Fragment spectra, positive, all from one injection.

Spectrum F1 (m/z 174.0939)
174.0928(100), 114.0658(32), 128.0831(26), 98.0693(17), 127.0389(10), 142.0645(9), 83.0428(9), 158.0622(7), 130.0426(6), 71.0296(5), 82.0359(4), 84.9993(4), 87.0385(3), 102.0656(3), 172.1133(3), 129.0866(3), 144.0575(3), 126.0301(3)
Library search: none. No confident formula. Observed at 0.2 min.

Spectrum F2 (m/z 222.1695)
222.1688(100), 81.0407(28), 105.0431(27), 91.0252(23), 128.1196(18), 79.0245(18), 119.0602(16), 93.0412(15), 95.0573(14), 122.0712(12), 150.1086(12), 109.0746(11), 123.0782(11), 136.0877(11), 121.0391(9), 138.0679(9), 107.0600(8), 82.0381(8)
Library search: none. No confident formula. By mass alone: 122.0712 C6H8N3+, 119.0602 C7H7N2+, 107.0600 C6H7N2+. Observed at 0.5 min.

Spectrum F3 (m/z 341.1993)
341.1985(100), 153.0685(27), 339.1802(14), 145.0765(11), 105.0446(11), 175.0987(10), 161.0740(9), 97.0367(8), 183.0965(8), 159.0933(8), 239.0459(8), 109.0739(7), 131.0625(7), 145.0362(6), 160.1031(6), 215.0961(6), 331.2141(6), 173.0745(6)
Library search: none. No confident formula. By mass alone: 105.0446 C6H5N2+. Observed at 0.7 min.

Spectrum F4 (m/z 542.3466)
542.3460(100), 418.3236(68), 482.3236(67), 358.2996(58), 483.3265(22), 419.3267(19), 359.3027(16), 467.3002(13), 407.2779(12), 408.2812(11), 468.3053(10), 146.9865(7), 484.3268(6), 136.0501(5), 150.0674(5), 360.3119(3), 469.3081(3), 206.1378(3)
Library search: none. No confident formula. Losses from the precursor: C2H4O2 to 482.3236. By mass alone: 136.0501 C6H6N3O+. Observed at 5.7 min.

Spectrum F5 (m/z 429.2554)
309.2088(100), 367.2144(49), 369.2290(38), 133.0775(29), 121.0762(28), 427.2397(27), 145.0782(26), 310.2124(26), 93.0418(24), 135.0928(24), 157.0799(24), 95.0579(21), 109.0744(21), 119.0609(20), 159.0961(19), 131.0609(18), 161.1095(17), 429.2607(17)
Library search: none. No confident formula. By mass alone: 119.0609 C7H7N2+. Observed at 6.2 min.

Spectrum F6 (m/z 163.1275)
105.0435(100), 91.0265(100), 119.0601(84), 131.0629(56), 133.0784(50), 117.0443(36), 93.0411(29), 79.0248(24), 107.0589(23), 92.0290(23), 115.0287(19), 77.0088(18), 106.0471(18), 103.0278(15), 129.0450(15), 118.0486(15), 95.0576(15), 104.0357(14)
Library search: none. No confident formula. Observed at 6.9 min.

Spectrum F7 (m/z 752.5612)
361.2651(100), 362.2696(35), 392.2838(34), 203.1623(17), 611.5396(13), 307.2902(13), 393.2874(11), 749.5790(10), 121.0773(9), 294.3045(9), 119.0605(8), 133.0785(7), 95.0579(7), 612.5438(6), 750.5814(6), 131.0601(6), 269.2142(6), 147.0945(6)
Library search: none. No confident formula. Losses from the precursor: C2H8NO4P to 611.5396. By mass alone: 119.0605 C7H7N2+. Observed at 10.8 min.

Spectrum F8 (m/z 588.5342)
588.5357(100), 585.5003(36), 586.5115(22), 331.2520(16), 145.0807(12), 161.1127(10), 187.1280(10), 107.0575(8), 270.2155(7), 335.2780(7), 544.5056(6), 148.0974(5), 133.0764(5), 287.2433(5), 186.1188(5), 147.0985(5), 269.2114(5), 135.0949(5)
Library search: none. No confident formula. By mass alone: 148.0974 C6H14NO3+. Observed at 11.3 min.

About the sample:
Organism: Sarcophyton glaucum
Mass spectrometer: maXis
Run details: material: soft coral crude extract; extract: dichloromethane-methanol (1:1); latitude and longitude as deposited: 7.21 N, 134.38 E; setting: Neco Channel; strain: S. glaucum clade D; method: C18 reverse phase, ESI positive, maXis
Project: Sarcophyton coral samples from Palau
Tags: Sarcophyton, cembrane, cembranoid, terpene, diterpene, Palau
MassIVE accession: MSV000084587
